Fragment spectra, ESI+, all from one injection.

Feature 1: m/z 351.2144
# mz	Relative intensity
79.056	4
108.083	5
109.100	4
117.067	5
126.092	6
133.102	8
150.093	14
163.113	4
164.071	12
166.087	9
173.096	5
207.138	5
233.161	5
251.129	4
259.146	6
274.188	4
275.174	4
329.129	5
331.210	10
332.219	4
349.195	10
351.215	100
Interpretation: Mass differences fit HF to 331.210. Low-mass fragments fit 133.102 C10H13+, 126.092 C7H12NO+. Retention 257 s.

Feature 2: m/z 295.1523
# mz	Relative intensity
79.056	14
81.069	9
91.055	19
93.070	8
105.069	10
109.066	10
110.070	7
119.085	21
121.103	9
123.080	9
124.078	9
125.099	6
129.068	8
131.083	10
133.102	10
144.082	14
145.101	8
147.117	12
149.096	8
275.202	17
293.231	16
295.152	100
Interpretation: Ion formula probably C14H24NaO5+. Retention 256 s.

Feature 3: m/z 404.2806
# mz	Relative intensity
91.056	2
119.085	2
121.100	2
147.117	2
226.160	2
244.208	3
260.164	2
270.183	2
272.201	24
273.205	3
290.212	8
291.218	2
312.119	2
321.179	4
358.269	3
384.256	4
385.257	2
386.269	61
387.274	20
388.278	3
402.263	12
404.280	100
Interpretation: Ion formula probably C24H38NO4+. This scan alone may not settle the call. (p = 0.76). Retention 296 s.
Fragment ions: 404.280 = precursor; 386.269 = C24H36NO3+ (loss of H2O); 290.212 = C18H28NO2+ (loss of C6H10O2); 272.201 = C18H26NO+ (loss of C6H12O3); 244.208 = C17H26N+ (loss of C7H12O4)

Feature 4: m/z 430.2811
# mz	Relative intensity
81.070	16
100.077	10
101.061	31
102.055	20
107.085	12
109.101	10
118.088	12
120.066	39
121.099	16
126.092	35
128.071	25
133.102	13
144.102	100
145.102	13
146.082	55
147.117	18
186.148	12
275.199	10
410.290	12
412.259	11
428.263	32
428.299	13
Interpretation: Ion formula probably C22H40NO7+. (p = 0.67). Retention 256 s.
Fragment ions: 147.117 = C11H15+; 146.082 = C6H12NO3+; 145.102 = C11H13+; 144.102 = C7H14NO2+; 133.102 = C10H13+; 128.071 = C6H10NO2+; 126.092 = C7H12NO+; 120.066 = C4H10NO3+; 109.101 = C8H13+; 107.085 = C8H11+; 102.055 = C4H8NO2+; 100.077 = C5H10NO+; 81.070 = C6H9+

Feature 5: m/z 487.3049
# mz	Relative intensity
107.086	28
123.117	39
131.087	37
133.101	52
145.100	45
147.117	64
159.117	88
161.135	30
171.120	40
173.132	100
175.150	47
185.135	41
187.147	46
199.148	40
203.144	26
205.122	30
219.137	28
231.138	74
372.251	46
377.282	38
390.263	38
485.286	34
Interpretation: Ion formula probably C29H43O6+. (p = 0.59). Retention 276 s.
Fragment ions: 231.138 = C15H19O2+; 203.144 = C14H19O+; 199.148 = C15H19+; 173.132 = C13H17+; 159.117 = C12H15+; 147.117 = C11H15+; 133.101 = C10H13+; 123.117 = C9H15+; 107.086 = C8H11+

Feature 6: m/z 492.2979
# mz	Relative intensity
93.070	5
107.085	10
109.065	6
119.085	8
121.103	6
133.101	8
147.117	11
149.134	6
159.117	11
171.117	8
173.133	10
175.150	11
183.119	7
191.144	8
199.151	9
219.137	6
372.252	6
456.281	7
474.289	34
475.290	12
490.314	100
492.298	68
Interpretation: Ion formula probably C27H42NO7+. Retention 279 s.

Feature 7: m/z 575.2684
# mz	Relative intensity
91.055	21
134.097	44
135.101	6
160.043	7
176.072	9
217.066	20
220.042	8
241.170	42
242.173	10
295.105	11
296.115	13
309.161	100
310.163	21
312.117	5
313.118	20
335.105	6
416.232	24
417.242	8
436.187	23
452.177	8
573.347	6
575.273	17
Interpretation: Likely CC1(C)SC(C(NC(=O)Cc2ccccc2)C(=O)N(CCNCc2ccccc2)Cc2ccccc2)NC1C(=O)O (C32H38N4O4S, [M+H]+). Class: Carboxylic acids and derivatives. (p = 0.70). Retention 281 s.
Fragment ions: 575.273 = precursor; 436.187 = C30H28OS+•; 335.105 = C19H15N2O4+; 313.118 = C17H17N2O4+; 312.117 = C17H18N3OS+; 296.115 = C17H16N2O3+•; 241.170 = C16H21N2+ (*N(CCNCc1ccccc1)Cc1ccccc1); 176.072 = C10H10NO2+; 160.043 = C6H10NO2S+ (*C1NC(C(=O)O)C(C)(C)S1); 134.097 = C9H12N+ (*CCNCc1ccccc1); 91.055 = C7H7+ benzyl/tropylium
Structure candidates for C32H38N4O4S [M+H]+, most likely first: CC1(C)SC(C(NC(=O)Cc2ccccc2)C(=O)N(CCNCc2ccccc2)Cc2ccccc2)NC1C(=O)O, p=0.70; something else, p=0.30

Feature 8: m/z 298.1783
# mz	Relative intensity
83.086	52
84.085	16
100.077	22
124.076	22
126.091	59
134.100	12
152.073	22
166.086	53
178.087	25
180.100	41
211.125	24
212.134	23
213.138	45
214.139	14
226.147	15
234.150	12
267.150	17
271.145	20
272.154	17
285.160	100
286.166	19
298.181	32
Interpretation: Low-mass fragments fit 124.076 C7H10NO+, 83.086 C6H11+. Retention 253 s.

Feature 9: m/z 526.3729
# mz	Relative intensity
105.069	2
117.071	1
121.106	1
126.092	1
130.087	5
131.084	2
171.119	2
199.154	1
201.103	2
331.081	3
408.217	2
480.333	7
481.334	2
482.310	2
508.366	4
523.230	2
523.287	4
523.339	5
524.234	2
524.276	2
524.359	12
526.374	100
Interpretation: Mass differences fit C2H6O to 480.333. Low-mass fragments fit 130.087 C6H12NO2+, 126.092 C7H12NO+, 117.071 C9H9+. Retention 276 s.

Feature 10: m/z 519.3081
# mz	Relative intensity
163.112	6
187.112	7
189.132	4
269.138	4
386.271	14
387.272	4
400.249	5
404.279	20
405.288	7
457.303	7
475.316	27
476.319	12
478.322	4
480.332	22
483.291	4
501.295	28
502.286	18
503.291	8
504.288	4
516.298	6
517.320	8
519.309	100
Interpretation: No confident match or formula. Retention 273 s.

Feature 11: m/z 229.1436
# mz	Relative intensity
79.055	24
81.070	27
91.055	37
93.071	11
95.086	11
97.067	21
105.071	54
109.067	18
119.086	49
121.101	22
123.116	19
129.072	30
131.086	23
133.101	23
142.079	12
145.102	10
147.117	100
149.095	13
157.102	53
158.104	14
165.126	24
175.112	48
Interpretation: Likely the lipid FA 12:2;O2 (C12H20O4, [M+H]+). (p = 0.73). Retention 259 s.
Fragment ions: 175.112 = C12H15O+ (loss of 3 H2O); 157.102 = C12H13+ (loss of H8O4); 147.117 = C11H15+ (loss of CH6O4); 145.102 = C11H13+ (loss of CH8O4); 142.079 = C11H10+•; 133.101 = C10H13+ (loss of C2H8O4); 131.086 = C10H11+ (loss of C2H10O4); 121.101 = C9H13+ (loss of C3H8O4); 119.086 = C9H11+ (loss of C3H10O4); 105.071 = C8H9+ (loss of C4H12O4); 95.086 = C7H11+ (loss of C5H10O4); 93.071 = C7H9+ (loss of C5H12O4); 91.055 = C7H7+ (loss of C5H14O4); 81.070 = C6H9+ (loss of C6H12O4); 79.055 = C6H7+ (loss of C6H14O4)

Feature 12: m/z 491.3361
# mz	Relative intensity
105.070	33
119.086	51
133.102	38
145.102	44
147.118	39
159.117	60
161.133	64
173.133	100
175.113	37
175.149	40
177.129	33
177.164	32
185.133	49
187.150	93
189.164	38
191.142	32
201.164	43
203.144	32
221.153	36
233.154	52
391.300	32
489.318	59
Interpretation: Composition C29H47O6+; not identified further. This scan alone may not settle the call. (p = 0.93). Retention 295 s.
Fragment ions: 391.300 = C28H39O+ (loss of CH8O5); 233.154 = C15H21O2+; 203.144 = C14H19O+; 201.164 = C15H21+; 189.164 = C14H21+; 185.133 = C14H17+; 177.164 = C13H21+; 177.129 = C12H17O+; 175.149 = C13H19+; 175.113 = C12H15O+; 173.133 = C13H17+; 161.133 = C12H17+; 159.117 = C12H15+; 147.118 = C11H15+; 145.102 = C11H13+; 133.102 = C10H13+; 119.086 = C9H11+; 105.070 = C8H9+

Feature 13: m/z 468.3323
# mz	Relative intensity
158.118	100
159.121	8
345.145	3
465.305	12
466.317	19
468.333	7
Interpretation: Low-mass fragments fit 158.118 C8H16NO2+. Ranked ion formulas (unconfirmed): C26H46NO6+ (59% of fragment height). Retention 261 s.

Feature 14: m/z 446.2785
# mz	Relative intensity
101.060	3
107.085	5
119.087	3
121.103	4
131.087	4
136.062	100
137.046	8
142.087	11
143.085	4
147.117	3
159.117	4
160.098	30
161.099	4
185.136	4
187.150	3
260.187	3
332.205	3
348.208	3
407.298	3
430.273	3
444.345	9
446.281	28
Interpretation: Low-mass fragments fit 160.098 C7H14NO3+, 137.046 C5H5N4O+, 136.062 C5H6N5+. Often a marker: 136.062 (protonated adenine); isomers are possible. Retention 263 s.

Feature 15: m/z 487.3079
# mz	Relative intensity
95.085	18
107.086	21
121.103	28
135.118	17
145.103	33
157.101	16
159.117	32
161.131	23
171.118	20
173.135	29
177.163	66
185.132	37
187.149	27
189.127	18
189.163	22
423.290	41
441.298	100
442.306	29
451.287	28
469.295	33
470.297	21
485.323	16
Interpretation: Ion formula probably C29H43O6+. (p = 0.89). Retention 299 s.
Fragment ions: 469.295 = C29H41O5+ (loss of H2O); 451.287 = C29H39O4+ (loss of 2 H2O); 423.290 = C28H39O3+ (loss of CH2O2 + H2O); 187.149 = C14H19+; 185.132 = C14H17+; 171.118 = C13H15+; 159.117 = C12H15+; 157.101 = C12H13+; 145.103 = C11H13+; 135.118 = C10H15+; 121.103 = C9H13+; 107.086 = C8H11+

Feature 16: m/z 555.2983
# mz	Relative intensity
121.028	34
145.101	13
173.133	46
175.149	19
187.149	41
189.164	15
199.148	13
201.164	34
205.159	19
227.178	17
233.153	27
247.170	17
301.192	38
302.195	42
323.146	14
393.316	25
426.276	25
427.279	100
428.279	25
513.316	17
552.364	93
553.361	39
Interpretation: Low-mass fragments fit 173.133 C13H17+, 145.101 C11H13+. Retention 281 s.

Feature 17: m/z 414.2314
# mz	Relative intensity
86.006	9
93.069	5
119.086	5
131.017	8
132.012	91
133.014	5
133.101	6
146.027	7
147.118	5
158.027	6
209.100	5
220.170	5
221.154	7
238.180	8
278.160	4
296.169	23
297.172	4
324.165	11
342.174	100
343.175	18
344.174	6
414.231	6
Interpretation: C21H36NO5S+; most likely C21H35NO5S as [M+H]+. No structure assigned. (p = 0.74). Retention 275 s.
Fragment ions: 414.231 = precursor; 342.174 = C17H28NO4S+ (loss of C4H8O); 324.165 = C17H26NO3S+ (loss of C4H10O2); 296.169 = C16H26NO2S+ (loss of C5H10O3); 238.180 = C14H24NO2+ (loss of C7H12O3S); 221.154 = C14H21O2+ (loss of C7H15NO3S); 220.170 = C14H22NO+ (loss of C7H14O4S); 209.100 = C12H17OS+; 158.027 = C6H8NO2S+; 147.118 = C11H15+; 146.027 = C5H8NO2S+; 133.101 = C10H13+; 132.012 = C4H6NO2S+; 131.017 = C5H7O2S+; 119.086 = C9H11+; 93.069 = C7H9+; 86.006 = C3H4NS+

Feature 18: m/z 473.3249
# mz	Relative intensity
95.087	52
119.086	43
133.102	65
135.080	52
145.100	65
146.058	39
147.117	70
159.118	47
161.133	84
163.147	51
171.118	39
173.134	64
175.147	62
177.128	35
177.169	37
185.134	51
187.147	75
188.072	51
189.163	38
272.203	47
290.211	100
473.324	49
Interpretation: C29H45O5+; most likely C29H44O5 as [M+H]+. No structure assigned. This scan alone may not settle the call. (p = 0.77). Retention 298 s.
Fragment ions: 473.324 = precursor; 185.134 = C14H17+; 177.128 = C12H17O+; 173.134 = C13H17+; 171.118 = C13H15+; 161.133 = C12H17+; 159.118 = C12H15+; 147.117 = C11H15+; 135.080 = C9H11O+; 133.102 = C10H13+; 119.086 = C9H11+; 95.087 = C7H11+

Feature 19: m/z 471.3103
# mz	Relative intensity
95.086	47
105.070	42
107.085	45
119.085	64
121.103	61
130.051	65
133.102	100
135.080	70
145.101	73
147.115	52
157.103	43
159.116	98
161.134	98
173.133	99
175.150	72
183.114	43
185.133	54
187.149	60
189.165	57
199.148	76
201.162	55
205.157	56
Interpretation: Ion formula probably C29H43O5+. This scan alone may not settle the call. (p = 0.78). Retention 297 s.
Fragment ions: 199.148 = C15H19+; 189.165 = C14H21+; 187.149 = C14H19+; 185.133 = C14H17+; 175.150 = C13H19+; 173.133 = C13H17+; 157.103 = C12H13+; 145.101 = C11H13+; 135.080 = C9H11O+; 133.102 = C10H13+; 121.103 = C9H13+; 119.085 = C9H11+; 107.085 = C8H11+; 105.070 = C8H9+; 95.086 = C7H11+

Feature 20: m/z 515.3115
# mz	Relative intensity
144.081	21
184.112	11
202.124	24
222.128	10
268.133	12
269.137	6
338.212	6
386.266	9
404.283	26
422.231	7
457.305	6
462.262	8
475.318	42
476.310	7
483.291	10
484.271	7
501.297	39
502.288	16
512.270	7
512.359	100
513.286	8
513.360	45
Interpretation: Low-mass fragments fit 144.081 C10H10N+. Retention 271 s.

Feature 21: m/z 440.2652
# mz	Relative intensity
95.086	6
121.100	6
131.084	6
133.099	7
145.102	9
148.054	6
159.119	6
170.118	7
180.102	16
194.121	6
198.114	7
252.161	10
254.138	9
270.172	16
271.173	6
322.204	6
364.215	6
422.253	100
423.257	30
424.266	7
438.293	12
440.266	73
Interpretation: Ion formula probably C23H38NO7+. (p = 0.82). Retention 284 s.
Fragment ions: 440.266 = precursor; 422.253 = C23H36NO6+ (loss of H2O); 364.215 = C20H30NO5+ (loss of C3H8O2); 322.204 = C18H28NO4+ (loss of C5H10O3); 270.172 = C14H24NO4+ (loss of C9H14O3); 252.161 = C14H22NO3+ (loss of C9H16O4); 180.102 = C10H14NO2+; 170.118 = C9H16NO2+; 145.102 = C11H13+; 95.086 = C7H11+

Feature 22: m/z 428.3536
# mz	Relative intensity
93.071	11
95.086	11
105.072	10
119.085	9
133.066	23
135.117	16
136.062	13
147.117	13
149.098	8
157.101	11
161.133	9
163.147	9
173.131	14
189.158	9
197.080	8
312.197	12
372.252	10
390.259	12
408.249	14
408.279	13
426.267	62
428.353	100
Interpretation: Ion formula probably C28H46NO2+. Retention 297 s.

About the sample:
Organism: Ceratotherium simum simum
MS platform: maXis
Preparation in this study: Fecal samples extracted with methanol; C18 reversed-phase UHPLC on Bruker maXis QTOF, positive mode LC-MS/MS.
Material: feces
Method: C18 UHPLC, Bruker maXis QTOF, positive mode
Extract: methanol
Dataset: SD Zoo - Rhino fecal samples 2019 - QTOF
Keywords: rhino, transition, fecal metabolome
